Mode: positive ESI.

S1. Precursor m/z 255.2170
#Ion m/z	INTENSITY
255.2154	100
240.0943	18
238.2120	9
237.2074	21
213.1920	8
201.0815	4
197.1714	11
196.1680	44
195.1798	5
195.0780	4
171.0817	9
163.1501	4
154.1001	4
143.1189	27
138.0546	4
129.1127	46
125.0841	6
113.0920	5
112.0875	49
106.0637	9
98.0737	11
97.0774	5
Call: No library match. No confident formula. Mass differences fit H2O to 237.2074. It comes off at 205 s.

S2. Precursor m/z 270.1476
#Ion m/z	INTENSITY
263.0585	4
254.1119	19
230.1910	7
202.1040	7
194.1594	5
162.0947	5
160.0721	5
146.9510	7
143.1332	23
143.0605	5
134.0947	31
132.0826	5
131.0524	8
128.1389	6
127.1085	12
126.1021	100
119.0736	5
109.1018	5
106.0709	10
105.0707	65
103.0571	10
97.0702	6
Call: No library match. No confident formula. Small ions: 126.1021 C6H12N3+, 109.1018 C8H13+. It comes off at 207 s.

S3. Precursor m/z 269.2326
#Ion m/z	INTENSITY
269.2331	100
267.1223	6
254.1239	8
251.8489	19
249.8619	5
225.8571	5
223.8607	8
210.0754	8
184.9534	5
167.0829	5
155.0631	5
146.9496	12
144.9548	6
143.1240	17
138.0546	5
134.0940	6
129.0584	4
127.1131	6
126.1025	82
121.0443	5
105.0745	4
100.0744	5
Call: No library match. No confident formula. Small ions: 126.1025 C6H12N3+. It comes off at 208 s.

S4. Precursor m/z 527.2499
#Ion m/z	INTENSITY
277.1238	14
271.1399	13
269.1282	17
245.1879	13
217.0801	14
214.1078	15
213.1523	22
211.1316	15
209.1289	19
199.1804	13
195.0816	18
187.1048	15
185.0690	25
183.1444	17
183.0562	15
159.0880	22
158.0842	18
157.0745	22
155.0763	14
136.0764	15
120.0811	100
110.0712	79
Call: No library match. No confident formula. Small ions: 136.0764 C8H10NO+, 120.0811 C8H10N+, 110.0712 C5H8N3+. It comes off at 211 s.

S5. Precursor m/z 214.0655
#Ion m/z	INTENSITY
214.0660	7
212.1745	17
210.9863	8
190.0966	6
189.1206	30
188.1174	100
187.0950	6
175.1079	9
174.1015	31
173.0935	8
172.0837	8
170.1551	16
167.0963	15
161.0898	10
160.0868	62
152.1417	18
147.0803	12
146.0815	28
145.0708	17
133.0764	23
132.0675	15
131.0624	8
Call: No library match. No confident formula. Small ions: 133.0764 C8H9N2+. It comes off at 214 s.

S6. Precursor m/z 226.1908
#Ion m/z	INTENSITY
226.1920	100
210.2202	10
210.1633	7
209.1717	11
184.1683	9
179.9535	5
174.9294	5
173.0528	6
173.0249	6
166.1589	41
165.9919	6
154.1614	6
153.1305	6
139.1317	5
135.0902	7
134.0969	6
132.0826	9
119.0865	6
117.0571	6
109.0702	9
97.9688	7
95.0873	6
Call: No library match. No confident formula. Small ions: 166.1589 C11H20N+. It comes off at 216 s.

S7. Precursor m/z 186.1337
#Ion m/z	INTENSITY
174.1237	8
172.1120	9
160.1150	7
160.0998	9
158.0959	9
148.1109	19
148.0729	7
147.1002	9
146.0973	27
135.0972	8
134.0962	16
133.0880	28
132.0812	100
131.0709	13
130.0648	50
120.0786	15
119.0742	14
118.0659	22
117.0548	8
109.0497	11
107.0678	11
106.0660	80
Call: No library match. No confident formula. It comes off at 228 s.

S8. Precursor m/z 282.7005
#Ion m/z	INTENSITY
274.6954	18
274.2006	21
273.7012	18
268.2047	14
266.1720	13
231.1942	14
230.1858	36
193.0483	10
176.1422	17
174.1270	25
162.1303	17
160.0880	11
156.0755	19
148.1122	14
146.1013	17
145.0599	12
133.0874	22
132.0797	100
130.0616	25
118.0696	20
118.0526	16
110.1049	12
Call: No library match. No confident formula. It comes off at 230 s.

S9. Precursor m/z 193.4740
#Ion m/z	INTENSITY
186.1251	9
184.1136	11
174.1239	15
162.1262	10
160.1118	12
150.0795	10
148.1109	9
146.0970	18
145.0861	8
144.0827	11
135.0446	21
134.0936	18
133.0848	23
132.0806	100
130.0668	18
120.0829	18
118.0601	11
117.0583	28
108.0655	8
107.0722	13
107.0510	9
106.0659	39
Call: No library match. No confident formula. It comes off at 232 s.

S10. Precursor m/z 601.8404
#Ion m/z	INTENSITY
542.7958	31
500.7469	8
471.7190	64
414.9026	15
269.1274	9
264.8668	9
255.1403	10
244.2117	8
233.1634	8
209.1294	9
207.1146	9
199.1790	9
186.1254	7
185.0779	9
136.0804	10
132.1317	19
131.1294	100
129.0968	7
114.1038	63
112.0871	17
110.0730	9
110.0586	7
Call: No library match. No confident formula. Small ions: 131.1294 C5H15N4+, 112.0871 C5H10N3+. It comes off at 237 s.

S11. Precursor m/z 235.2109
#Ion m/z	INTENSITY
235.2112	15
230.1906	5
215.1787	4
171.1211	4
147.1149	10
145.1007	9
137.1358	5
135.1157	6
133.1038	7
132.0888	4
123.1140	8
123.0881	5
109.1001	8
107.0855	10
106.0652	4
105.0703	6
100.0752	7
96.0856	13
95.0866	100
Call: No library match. No confident formula. It comes off at 245 s.

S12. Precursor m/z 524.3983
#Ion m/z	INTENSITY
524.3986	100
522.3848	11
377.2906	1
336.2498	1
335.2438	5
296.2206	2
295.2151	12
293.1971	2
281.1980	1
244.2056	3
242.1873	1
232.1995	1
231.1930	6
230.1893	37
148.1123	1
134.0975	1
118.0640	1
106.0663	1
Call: Ion formula probably C36H50N3+. This scan alone may not settle the call. It comes off at 256 s.

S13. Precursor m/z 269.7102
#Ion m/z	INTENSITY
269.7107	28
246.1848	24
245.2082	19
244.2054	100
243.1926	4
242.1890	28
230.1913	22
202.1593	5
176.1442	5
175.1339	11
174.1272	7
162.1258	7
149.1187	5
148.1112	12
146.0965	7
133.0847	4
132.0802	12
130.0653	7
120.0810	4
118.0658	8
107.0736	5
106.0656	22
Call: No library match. No confident formula. It comes off at 261 s.

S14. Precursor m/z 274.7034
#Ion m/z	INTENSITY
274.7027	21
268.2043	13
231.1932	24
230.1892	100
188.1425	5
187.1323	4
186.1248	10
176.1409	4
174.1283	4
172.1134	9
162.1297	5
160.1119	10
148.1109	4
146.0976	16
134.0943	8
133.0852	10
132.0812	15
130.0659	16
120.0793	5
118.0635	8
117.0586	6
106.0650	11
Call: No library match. No confident formula. It comes off at 262 s.

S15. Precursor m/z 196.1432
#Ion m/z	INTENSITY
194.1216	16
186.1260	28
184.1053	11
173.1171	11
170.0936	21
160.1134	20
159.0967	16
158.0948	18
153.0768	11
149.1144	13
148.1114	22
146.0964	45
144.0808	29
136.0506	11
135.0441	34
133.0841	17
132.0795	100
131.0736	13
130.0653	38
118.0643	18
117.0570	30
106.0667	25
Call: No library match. No confident formula. It comes off at 275 s.

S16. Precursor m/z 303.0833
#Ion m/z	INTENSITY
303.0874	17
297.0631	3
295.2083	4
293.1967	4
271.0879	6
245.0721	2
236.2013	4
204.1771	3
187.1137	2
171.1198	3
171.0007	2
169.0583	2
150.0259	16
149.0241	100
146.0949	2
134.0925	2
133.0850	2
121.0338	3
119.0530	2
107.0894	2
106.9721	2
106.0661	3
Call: Ion formula probably C14H16NaO6+. This scan alone may not settle the call. It comes off at 281 s.
Annotated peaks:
  149.0241 C8H5O3+
  303.0874 precursor

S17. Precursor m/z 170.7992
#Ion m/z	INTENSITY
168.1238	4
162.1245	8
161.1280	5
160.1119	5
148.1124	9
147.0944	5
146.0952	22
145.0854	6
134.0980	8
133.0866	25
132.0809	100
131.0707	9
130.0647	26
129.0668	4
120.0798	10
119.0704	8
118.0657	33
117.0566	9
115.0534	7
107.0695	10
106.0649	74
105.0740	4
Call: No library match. No confident formula. It comes off at 283 s.

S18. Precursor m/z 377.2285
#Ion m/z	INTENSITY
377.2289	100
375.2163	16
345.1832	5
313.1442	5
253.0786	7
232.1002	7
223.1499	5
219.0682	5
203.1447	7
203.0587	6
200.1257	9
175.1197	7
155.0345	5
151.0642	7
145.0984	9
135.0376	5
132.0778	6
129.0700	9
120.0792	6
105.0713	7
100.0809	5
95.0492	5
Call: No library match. No confident formula. Small ions: 155.0345 C7H7O4+, 129.0700 C10H9+, 95.0492 C6H7O+. It comes off at 285 s.

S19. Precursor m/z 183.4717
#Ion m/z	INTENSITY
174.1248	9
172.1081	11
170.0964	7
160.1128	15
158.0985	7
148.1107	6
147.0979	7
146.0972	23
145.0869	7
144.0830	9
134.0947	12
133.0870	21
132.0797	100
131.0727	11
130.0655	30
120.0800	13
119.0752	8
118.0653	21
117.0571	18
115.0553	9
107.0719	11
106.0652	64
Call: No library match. No confident formula. It comes off at 288 s.

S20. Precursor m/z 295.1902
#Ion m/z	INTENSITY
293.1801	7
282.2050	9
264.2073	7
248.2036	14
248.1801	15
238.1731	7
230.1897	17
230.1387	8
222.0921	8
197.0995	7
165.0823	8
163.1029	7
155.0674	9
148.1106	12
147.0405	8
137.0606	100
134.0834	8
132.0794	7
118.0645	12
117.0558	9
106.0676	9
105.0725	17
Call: Ion formula probably C17H27O4+. It comes off at 295 s.
Annotated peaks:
  137.0606 C8H9O2+

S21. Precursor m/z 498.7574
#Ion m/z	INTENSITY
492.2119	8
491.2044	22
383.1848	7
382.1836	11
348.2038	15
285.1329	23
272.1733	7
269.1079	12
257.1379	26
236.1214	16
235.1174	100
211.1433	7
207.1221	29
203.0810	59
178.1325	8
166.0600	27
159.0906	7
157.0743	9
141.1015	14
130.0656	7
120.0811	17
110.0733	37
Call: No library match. No confident formula. Small ions: 130.0656 C9H8N+, 120.0811 C8H10N+. It comes off at 296 s.

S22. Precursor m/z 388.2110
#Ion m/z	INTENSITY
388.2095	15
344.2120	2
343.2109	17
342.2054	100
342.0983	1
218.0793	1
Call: Ion formula probably C22H30NO5+. This scan alone may not settle the call. It comes off at 307 s.
Annotated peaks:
  342.2054 C21H28NO3+ (loss of CH2O2)
  388.2095 precursor

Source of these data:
Source given for the study: Coral
Acquired on: Q Exactive
Title: Coral Organelles
